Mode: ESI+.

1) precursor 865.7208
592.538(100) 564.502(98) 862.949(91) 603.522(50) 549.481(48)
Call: Ion formula C54H98NaO6+; adduct and structure open. Another ion of the same compound would help confirm this. tR 10.4 min.

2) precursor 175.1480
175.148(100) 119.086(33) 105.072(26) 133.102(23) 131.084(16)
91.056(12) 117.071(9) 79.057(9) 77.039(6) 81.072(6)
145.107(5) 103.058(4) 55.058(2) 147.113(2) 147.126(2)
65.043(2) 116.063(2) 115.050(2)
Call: Ion formula C13H19+; adduct and structure open. A better scan would help confirm this. tR 10.6 min.

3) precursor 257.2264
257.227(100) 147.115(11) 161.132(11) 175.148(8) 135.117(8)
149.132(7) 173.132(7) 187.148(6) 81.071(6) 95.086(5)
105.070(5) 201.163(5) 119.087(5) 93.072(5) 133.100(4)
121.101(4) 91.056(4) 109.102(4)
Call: Ion formula C19H29+; adduct and structure open. tR 10.6 min.
Peaks: 81.071: C6H9+ | 95.086: C7H11+ | 105.070: C8H9+ | 109.102: C8H13+ | 121.101: C9H13+ | 135.117: C10H15+ | 161.132: C12H17+ (C7H12 lost) | 173.132: C13H17+ (C6H12 lost) | 175.148: C13H19+ (C6H10 lost) | 187.148: C14H19+ (C5H10 lost) | 201.163: C15H21+ (C4H8 lost) | 257.227: C19H29+ precursor
Chance of each structure: Androstane-3,17-diol, CC12CCC3C(CCC4CC(O)CCC43C)C1CCC2O as [M+H-2H2O]+, p=17% | CC12CCCC1C1CC=C3CC(O)CCC3(C)C1CC2 as [M+H-H2O]+, p=9% | CC12CCCC=C1CCC1C2CCC2(C)C(O)CCC12 as [M+H-H2O]+, p=9% | none of these, p=65%

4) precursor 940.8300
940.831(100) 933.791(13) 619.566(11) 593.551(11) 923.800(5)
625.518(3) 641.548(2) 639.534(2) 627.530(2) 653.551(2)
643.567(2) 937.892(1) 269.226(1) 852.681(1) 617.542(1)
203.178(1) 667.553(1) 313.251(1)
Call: Tentative composition C60H110NO6+. Likely class: Glycerolipids. tR 10.7 min.
Peaks: 269.226: C20H29+ | 593.551: C38H73O4+ | 619.566: C40H75O4+ | 625.518: C41H69O4+ | 639.534: C42H71O4+ | 641.548: C42H73O4+ | 643.567: C42H75O4+ | 653.551: C43H73O4+ | 940.831: C60H110NO6+ precursor

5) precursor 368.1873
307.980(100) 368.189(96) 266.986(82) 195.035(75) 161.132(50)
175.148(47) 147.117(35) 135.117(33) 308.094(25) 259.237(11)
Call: Tentative composition C22H26NO4+. A better scan would help confirm this. tR 11.0 min.

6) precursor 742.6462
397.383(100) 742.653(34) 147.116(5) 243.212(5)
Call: Tentatively SE 29:1/22:6, CCC=CCC=CCC=CCC=CCC=CCC=CCCC(=O)OC1CCC2(C)C(=CCC3C2CCC2(C)C(C(C)CCC(CC)C(C)C)CCC32)C1 or a related isomer (C51H80O2, [M+NH4]+). Likely class: Steroids and steroid derivatives. tR 10.7 min.
Peaks: 147.116: C11H15+ | 243.212: C18H27+ | 397.383: C29H49+ | 742.653: C51H84NO2+ precursor
Chance of each structure for C51H80O2 [M+NH4]+: SE 29:1/22:6, CCC=CCC=CCC=CCC=CCC=CCC=CCCC(=O)OC1CCC2(C)C(=CCC3C2CCC2(C)C(C(C)CCC(CC)C(C)C)CCC32)C1, p=67% | none of these, p=33%

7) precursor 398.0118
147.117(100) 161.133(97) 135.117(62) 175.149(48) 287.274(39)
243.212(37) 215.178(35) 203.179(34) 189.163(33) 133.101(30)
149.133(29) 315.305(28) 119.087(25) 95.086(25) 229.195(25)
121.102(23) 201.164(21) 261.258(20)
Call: Low-mass fragments fit 161.133 C12H17+, 149.133 C11H17+, 147.117 C11H15+, 135.117 C10H15+, 133.101 C10H13+, 121.102 C9H13+, 95.086 C7H11+. No confident formula. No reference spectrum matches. tR 10.8 min.

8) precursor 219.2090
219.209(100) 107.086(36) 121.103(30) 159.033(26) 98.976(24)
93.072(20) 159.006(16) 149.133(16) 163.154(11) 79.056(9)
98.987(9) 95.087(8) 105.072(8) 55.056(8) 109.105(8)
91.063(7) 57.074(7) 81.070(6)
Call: Low-mass fragments fit 149.133 C11H17+, 107.086 C8H11+, 81.070 C6H9+. No confident formula. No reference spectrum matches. tR 10.6 min.

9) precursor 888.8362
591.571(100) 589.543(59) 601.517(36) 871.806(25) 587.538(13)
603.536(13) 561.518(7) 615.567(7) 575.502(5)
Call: Ion formula C57H110NO5+; adduct and structure open. Likely class: Glycerolipids. A better scan would help confirm this. tR 11.0 min.
Peaks: 575.502: C37H67O4+ | 587.538: C39H71O3+ | 589.543: C38H71NO3+• | 591.571: C39H75O3+ | 603.536: C39H71O4+

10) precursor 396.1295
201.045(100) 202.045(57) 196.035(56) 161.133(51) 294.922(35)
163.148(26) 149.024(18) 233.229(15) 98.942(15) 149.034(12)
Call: Low-mass fragments fit 163.148 C12H19+, 161.133 C12H17+. No confident formula. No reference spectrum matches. tR 10.8 min.

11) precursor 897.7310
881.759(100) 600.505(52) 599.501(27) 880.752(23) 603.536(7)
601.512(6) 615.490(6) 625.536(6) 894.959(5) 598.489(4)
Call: Ion formula C55H102KO6+; adduct and structure open. Another ion of the same compound would help confirm this. tR 10.7 min.

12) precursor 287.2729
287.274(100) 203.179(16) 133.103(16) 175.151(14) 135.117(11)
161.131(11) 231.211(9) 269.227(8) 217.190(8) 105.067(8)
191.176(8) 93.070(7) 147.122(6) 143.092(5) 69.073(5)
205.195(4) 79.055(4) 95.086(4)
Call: Ion formula C21H35+; adduct and structure open. A better scan would help confirm this. tR 10.6 min.

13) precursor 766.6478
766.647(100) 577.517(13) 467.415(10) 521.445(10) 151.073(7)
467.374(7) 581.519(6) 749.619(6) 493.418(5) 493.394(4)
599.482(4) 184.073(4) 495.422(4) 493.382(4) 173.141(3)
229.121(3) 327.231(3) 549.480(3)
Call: No confident formula. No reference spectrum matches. tR 10.1 min.

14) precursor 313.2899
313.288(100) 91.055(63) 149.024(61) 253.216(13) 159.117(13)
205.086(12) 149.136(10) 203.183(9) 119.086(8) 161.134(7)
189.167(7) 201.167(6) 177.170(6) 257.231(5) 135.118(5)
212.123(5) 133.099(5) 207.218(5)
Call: Low-mass fragments fit 159.117 C12H15+, 119.086 C9H11+. No confident formula. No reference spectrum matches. tR 11.0 min.

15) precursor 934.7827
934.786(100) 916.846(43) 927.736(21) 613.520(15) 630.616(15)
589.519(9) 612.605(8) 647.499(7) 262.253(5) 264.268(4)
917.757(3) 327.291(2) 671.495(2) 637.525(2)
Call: Tentative composition C60H104NO6+. A better scan would help confirm this. tR 10.2 min.

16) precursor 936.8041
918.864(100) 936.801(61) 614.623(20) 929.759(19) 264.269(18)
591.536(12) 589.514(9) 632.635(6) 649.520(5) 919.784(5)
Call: Ion formula C60H106NO6+; adduct and structure open. tR 10.4 min.

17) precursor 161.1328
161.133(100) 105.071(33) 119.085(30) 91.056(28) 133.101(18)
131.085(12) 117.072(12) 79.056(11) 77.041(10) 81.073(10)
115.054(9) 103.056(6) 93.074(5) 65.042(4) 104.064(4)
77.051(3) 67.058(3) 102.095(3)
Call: Ion formula C12H17+; adduct and structure open. A better scan would help confirm this. tR 10.5 min.

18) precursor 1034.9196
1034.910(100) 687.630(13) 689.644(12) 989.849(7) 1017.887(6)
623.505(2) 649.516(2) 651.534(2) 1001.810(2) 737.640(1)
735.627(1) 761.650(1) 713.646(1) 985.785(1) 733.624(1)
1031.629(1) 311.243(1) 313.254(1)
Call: Tentative composition C67H120NO6+. tR 11.2 min.
Peaks: 313.254: C22H33O+ | 623.505: C41H67O4+ | 651.534: C43H71O4+ | 687.630: C45H83O4+ | 689.644: C45H85O4+ | 713.646: C47H85O4+ | 735.627: C49H83O4+ | 761.650: C51H85O4+ | 1017.887: C67H117O6+ (NH3 lost) | 1034.910: C67H120NO6+ precursor

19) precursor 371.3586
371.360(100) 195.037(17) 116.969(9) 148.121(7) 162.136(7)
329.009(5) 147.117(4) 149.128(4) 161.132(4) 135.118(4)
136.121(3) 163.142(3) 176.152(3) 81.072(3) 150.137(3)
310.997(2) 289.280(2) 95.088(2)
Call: Tentative composition C27H45+. What was isolated is the M+2 isotope of that ion. tR 10.9 min.

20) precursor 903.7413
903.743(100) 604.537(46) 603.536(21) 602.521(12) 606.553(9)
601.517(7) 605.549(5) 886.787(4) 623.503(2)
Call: Tentative composition C59H99O6+. Another ion of the same compound would help confirm this. tR 11.3 min.

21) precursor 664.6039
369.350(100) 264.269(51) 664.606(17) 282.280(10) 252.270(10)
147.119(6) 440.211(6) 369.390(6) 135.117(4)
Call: Ion formula C45H78NO2+; adduct and structure open. A better scan would help confirm this. tR 10.5 min.

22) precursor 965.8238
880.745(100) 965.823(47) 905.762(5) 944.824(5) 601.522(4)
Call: Tentative composition C61H109N2O6+. Another ion of the same compound would help confirm this. tR 10.4 min.
Peaks: 601.522: C39H69O4+ | 880.745: C56H98NO6+ (C5H11N lost) | 905.762: C59H101O6+ (C2H8N2 lost) | 965.823: C61H109N2O6+ precursor

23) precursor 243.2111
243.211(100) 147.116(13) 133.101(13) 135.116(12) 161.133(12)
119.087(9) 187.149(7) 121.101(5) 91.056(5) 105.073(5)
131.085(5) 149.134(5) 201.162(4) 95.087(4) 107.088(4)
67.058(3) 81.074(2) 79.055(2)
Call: Ion formula C18H27+; adduct and structure open. tR 10.6 min.
Peaks: 79.055: C6H7+ | 95.087: C7H11+ | 121.101: C9H13+ | 131.085: C10H11+ | 133.101: C10H13+ | 135.116: C10H15+ | 149.134: C11H17+ (C7H10 lost) | 161.133: C12H17+ (C6H10 lost) | 187.149: C14H19+ (C4H8 lost) | 243.211: C18H27+ precursor

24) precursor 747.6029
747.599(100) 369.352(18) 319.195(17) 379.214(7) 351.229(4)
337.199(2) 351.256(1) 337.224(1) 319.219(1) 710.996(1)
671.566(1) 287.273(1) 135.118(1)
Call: Formula candidates: C41H84N2O7P+ (score 0.34, explains 93%). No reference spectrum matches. tR 10.7 min.

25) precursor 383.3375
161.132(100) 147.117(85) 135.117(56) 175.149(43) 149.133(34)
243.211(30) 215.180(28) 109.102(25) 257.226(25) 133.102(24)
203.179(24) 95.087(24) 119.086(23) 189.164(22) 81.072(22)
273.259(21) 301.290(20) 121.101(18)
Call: Low-mass fragments fit 161.132 C12H17+, 149.133 C11H17+, 147.117 C11H15+, 135.117 C10H15+, 133.102 C10H13+, 121.101 C9H13+, 119.086 C9H11+, 109.102 C8H13+. No confident formula. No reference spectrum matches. tR 11.1 min.

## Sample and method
Species named by the depositors: Homo sapiens/Rattus norvegicus
Method: QTOF positive mode
Project: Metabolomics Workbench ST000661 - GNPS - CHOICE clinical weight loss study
